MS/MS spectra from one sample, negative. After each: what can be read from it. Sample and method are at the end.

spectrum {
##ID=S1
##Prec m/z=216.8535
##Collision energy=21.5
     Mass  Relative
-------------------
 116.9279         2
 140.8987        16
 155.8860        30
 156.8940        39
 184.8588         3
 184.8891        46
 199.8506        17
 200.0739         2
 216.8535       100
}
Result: Reads as inorganic or metal-containing ion. Estimated probability 0.80. The spectrum may be mixed. It comes off at 21.1 min.

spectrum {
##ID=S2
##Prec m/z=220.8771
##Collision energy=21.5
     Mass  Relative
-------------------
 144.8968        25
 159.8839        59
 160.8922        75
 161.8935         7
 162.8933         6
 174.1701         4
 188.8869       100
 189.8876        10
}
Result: Reads as inorganic or metal-containing ion. Estimated probability 0.80. It comes off at 21.1 min.

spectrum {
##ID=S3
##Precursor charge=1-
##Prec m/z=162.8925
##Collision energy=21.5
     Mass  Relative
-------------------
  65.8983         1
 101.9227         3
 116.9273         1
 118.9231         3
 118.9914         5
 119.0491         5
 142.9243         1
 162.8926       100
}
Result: Reads as inorganic or metal-containing ion. A better scan would help confirm this. Estimated probability 0.78. It comes off at 21.1 min.

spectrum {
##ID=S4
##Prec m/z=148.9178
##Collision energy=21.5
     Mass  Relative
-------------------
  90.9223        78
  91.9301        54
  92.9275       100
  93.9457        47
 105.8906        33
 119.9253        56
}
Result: Reads as inorganic or metal-containing ion. Estimated probability 0.80. The spectrum may be mixed. It comes off at 21.1 min.

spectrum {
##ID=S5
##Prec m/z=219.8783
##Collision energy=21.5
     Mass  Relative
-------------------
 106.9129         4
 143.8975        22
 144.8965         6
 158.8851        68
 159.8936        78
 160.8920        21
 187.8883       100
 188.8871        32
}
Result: Reads as inorganic or metal-containing ion. Estimated probability 0.80. It comes off at 21.1 min.

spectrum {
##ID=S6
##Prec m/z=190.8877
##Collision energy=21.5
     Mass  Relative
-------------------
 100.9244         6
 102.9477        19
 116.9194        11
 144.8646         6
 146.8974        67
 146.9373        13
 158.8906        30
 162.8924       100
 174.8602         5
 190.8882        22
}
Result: Reads as inorganic or metal-containing ion. Estimated probability 0.80. The spectrum may be mixed. It comes off at 21.1 min.

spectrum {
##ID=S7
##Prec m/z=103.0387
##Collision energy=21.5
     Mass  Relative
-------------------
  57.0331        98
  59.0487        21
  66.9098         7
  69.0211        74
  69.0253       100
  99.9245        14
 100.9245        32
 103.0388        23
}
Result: Losses from the precursor: CO2 to 59.0487, CH2O2 to 57.0331. It comes off at 21.1 min.

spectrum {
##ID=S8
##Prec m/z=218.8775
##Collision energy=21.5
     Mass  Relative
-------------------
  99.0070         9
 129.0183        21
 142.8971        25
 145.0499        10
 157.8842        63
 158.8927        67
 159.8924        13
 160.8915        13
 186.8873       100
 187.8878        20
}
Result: Reads as inorganic or metal-containing ion. Estimated probability 0.80. It comes off at 21.1 min.

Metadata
Species: Solanum lycopersicum
Mass spectrometer: Thermo Q Exactive Plus Orbitrap
Strain: Moneymaker
Material: roots
Treatment: hypoxia (48 h waterlogging)
Extract: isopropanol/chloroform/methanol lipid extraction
Method: C30 reversed phase, negative mode
Sample: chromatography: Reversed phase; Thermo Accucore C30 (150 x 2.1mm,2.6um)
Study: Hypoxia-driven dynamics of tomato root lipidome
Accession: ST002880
